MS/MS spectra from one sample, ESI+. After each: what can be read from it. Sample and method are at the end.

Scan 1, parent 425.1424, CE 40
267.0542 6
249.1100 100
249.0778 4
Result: Best ion formula, uncertain: C18H26NaO10+. (p = 0.86).
Peaks: 249.1100: C12H18NaO4+

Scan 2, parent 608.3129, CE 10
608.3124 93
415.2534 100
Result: C24H50NO16+; most likely C24H46O16 as [M+NH4]+. No structure assigned. Class: Organooxygen compounds. This scan alone may not settle the call. (p = 0.87).
Peaks: 415.2534: C18H39O10+; 608.3124: precursor
Ranked candidates for C24H46O16 [M+NH4]+: 0.15 O=C(O)C1OC(OCCOCCOCCOCCOCCOCCOCCOCCOCCO)C(O)C(O)C1O (in silico); 0.85 not listed

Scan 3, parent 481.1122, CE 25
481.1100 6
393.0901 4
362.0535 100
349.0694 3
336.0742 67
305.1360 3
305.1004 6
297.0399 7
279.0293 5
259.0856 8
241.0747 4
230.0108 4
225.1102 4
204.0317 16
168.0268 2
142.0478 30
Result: Tentatively CSc1nc(NC(=O)NC(C(=O)O)C(C)O)c2ncn(C3OC(CO)C(O)C3O)c2n1 or a related isomer (C16H22N6O8S, [M+Na]+). Class: Purine nucleosides. (p = 0.51).
Peaks: 142.0478: C4H9NNaO3+; 336.0742: C11H15N5NaO4S+; 362.0535: C12H13N5NaO5S+; 481.1100: precursor
Ranked candidates for C16H22N6O8S [M+Na]+: 0.40 CSc1nc(NC(=O)NC(C(=O)O)C(C)O)c2ncn(C3OC(CO)C(O)C3O)c2n1; 0.60 not listed

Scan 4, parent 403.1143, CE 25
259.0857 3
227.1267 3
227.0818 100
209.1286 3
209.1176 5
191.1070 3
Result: C19H19N2O8+; most likely C19H18N2O8 as [M+H]+. No structure assigned. This scan alone may not settle the call. (p = 0.78).
Peaks: 227.0818: C13H11N2O2+
Ranked candidates for C19H18N2O8 [M+H]+: 0.12 Cc1nc(C(=O)OC2OC(C(=O)O)C(O)C(O)C2O)cc2c1[nH]c1ccccc12 (in silico); 0.88 not listed

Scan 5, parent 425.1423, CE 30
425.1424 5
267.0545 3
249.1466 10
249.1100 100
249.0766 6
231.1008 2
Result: Best ion formula, uncertain: C18H26NaO10+. (p = 0.86).
Peaks: 249.0766: C13H13O5+; 249.1100: C12H18NaO4+; 249.1466: C13H22NaO3+; 425.1424: precursor

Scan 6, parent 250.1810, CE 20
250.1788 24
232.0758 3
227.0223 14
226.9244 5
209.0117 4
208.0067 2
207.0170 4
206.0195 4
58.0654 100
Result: [M+H]+ of C15H23NO2; best candidate, uncertain: N,O-Desmethyltramadol, CN(C)CC1CCCCC1(O)c1cccc(O)c1. (p = 0.70).
Peaks: 58.0654: C3H8N+; 250.1788: precursor
Ranked candidates for C15H23NO2 [M+H]+: 0.70 N,O-Desmethyltramadol, CN(C)CC1CCCCC1(O)c1cccc(O)c1; 0.30 not listed

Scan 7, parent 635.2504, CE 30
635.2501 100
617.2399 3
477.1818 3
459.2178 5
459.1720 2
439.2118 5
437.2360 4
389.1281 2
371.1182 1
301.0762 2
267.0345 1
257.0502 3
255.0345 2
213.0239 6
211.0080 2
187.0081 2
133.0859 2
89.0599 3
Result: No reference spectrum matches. Formula: undetermined. Losses from the precursor: H2O to 617.2399, C6H8O6 to 459.2178. By mass alone: 133.0859 C6H13O3+, 89.0599 C4H9O2+.

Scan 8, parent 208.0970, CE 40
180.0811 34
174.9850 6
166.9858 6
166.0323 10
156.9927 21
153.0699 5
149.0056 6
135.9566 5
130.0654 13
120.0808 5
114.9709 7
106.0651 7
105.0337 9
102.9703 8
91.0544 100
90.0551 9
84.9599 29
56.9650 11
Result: C11H14NO3+; most likely C11H13NO3 as [M+H]+. No structure assigned. (p = 0.86).
Peaks: 90.0551: C3H8NO2+; 91.0544: C7H7+; 105.0337: C7H5O+; 106.0651: C7H8N+; 120.0808: C8H10N+ (loss of C3H4O3); 130.0654: C9H8N+ (loss of C2H6O3)

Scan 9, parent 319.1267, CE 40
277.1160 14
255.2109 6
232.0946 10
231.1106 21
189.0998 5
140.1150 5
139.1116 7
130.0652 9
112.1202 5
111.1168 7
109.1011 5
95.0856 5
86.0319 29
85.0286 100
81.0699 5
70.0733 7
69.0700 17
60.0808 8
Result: Best ion formula, uncertain: C14H20N2NaO5+. (p = 0.56).
Peaks: 60.0808: C3H10N+; 69.0700: C5H9+; 81.0699: C6H9+; 85.0286: C4H5O2+; 95.0856: C7H11+; 109.1011: C8H13+; 111.1168: C8H15+; 130.0652: C9H8N+; 139.1116: C9H15O+; 189.0998: C9H14N2NaO+; 231.1106: C11H16N2NaO2+ (loss of C3H4O3); 232.0946: C11H15NNaO3+ (loss of C3H5NO2); 277.1160: C12H18N2NaO4+ (loss of C2H2O)

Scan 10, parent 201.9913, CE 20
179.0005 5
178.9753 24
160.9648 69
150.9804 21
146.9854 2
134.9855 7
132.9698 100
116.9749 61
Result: Likely inorganic or metal-containing ion. (p = 0.80).

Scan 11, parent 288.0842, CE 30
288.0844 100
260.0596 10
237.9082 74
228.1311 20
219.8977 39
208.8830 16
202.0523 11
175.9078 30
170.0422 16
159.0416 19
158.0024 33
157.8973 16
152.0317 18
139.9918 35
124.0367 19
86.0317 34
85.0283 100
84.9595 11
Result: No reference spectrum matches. Formula: undetermined. Losses from the precursor: C5H7NO3 to 159.0416. By mass alone: 85.0283 C4H5O2+.

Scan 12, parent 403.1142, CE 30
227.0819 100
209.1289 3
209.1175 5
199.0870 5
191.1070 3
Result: C19H19N2O8+; most likely C19H18N2O8 as [M+H]+. No structure assigned. This scan alone may not settle the call. (p = 0.76).
Peaks: 199.0870: C12H11N2O+; 227.0819: C13H11N2O2+
Ranked candidates for C19H18N2O8 [M+H]+: 0.12 Cc1nc(C(=O)OC2OC(C(=O)O)C(O)C(O)C2O)cc2c1[nH]c1ccccc12 (in silico); 0.88 not listed

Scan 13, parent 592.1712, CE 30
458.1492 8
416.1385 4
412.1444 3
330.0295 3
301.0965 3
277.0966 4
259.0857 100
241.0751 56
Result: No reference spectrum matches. Formula: undetermined.

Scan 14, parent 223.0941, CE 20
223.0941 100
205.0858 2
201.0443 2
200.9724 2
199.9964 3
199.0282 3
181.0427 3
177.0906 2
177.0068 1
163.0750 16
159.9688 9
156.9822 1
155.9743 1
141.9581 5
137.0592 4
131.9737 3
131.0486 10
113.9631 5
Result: Best ion formula, uncertain: C10H16NaO4+. Possibly formed in the source.

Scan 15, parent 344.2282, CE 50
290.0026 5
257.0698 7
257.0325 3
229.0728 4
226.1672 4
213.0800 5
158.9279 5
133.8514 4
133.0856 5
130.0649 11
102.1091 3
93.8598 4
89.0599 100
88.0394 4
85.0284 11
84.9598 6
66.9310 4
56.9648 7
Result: [M+NH4]+ of C14H30O8; best candidate, uncertain: heptaethylene glycol, OCCOCCOCCOCCOCCOCCOCCO. This scan alone may not settle the call. (p = 0.58).
Peaks: 85.0284: C4H5O2+; 89.0599: C4H9O2+; 133.0856: C6H13O3+
Ranked candidates for C14H30O8 [M+NH4]+: 0.58 heptaethylene glycol, OCCOCCOCCOCCOCCOCCOCCO; 0.42 not listed

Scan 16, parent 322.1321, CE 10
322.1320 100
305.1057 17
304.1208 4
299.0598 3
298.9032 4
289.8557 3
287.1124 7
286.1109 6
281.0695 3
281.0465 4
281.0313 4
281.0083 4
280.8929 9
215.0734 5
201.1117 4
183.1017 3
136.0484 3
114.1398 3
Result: Ion formula C13H24NO6S+; adduct and structure open. This scan alone may not settle the call.

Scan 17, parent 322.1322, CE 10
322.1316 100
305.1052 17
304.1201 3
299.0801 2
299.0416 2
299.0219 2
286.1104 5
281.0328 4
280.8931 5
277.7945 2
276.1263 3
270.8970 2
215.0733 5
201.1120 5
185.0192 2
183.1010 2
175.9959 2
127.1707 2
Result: Ion formula C13H24NO6S+; adduct and structure open. This scan alone may not settle the call.

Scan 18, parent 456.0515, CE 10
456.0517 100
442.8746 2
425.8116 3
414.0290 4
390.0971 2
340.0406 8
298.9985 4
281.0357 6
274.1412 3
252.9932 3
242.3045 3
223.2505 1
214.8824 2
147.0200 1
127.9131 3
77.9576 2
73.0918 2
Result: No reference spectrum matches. Ranked ion formulas (unconfirmed): C22H16Cl2N3O4+ (score 0.28, explains 44%).

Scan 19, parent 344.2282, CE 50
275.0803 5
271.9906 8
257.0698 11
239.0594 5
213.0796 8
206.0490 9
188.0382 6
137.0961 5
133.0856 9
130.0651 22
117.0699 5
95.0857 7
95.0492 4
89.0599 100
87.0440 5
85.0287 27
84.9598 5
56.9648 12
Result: Best ion formula, uncertain: C14H34NO8+. Class: Organooxygen compounds. (p = 0.90).
Peaks: 85.0287: C4H5O2+; 87.0440: C4H7O2+; 89.0599: C4H9O2+; 95.0492: C6H7O+; 95.0857: C7H11+; 117.0699: C9H9+; 133.0856: C6H13O3+; 137.0961: C9H13O+

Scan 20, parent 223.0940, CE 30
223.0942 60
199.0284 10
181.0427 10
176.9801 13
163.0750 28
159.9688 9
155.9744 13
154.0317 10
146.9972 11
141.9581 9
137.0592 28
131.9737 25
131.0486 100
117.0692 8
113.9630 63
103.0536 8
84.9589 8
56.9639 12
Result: Best ion formula, uncertain: C10H16NaO4+. Possibly formed in the source. (p = 0.81).
Peaks: 103.0536: C8H7+; 117.0692: C9H9+; 131.0486: C9H7O+ (loss of CH9NaO3); 137.0592: C8H9O2+ (loss of C2H7NaO2); 163.0750: C10H11O2+ (loss of H5NaO2); 223.0942: precursor

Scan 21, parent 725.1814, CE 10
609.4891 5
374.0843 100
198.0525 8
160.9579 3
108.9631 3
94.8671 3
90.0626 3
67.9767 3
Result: Best ion formula, uncertain: C32H34N2NaO16+. This scan alone may not settle the call. (p = 0.83).
Peaks: 198.0525: C10H9NNaO2+

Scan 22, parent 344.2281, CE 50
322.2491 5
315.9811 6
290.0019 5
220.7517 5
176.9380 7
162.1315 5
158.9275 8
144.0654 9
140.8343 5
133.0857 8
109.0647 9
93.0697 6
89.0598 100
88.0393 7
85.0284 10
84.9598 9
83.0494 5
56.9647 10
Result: [M+NH4]+ of C14H30O8; best candidate, uncertain: heptaethylene glycol, OCCOCCOCCOCCOCCOCCOCCO. (p = 0.62).
Peaks: 83.0494: C5H7O+; 85.0284: C4H5O2+; 89.0598: C4H9O2+; 93.0697: C7H9+; 109.0647: C7H9O+; 133.0857: C6H13O3+
Ranked candidates for C14H30O8 [M+NH4]+: 0.62 heptaethylene glycol, OCCOCCOCCOCCOCCOCCOCCO; 0.38 not listed

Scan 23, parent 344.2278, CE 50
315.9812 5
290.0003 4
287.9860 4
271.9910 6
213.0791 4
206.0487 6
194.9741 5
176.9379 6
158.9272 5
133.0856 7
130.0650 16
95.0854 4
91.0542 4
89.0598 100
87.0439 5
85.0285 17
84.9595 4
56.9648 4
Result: [M+NH4]+ of C14H30O8, probably heptaethylene glycol, OCCOCCOCCOCCOCCOCCOCCO. Class: Organooxygen compounds. (p = 0.85).
Peaks: 85.0285: C4H5O2+; 87.0439: C4H7O2+; 89.0598: C4H9O2+ from *CCOCCO; 95.0854: C7H11+; 133.0856: C6H13O3+ from *CCOCCOCCO
Ranked candidates for C14H30O8 [M+NH4]+: 0.85 heptaethylene glycol, OCCOCCOCCOCCOCCOCCOCCO; 0.15 not listed

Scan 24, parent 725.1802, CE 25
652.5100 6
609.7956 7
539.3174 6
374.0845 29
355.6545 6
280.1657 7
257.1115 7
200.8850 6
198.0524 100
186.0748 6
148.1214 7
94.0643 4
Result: Best ion formula, uncertain: C32H34N2NaO16+. This scan alone may not settle the call. (p = 0.83).
Peaks: 186.0748: C6H13NNaO4+; 198.0524: C10H9NNaO2+; 257.1115: C9H18N2NaO5+
Ranked candidates for C16H17NO8 [2M+Na]+: 0.26 Indolylacetylglucuronide, O=C(Cc1c[nH]c2ccccc12)OC1OC(C(=O)O)C(O)C(O)C1O; 0.74 not listed

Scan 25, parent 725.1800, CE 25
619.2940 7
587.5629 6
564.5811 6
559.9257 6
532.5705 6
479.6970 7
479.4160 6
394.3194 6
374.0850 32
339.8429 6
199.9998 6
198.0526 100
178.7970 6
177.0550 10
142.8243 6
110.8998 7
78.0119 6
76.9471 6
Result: Best ion formula, uncertain: C32H34N2NaO16+. This scan alone may not settle the call. (p = 0.83).
Peaks: 177.0550: C10H9O3+; 198.0526: C10H9NNaO2+; 374.0850: C16H17NNaO8+
Ranked candidates for C16H17NO8 [2M+Na]+: 0.26 Indolylacetylglucuronide, O=C(Cc1c[nH]c2ccccc12)OC1OC(C(=O)O)C(O)C(O)C1O; 0.74 not listed

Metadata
Study organism: Homo sapiens
Project: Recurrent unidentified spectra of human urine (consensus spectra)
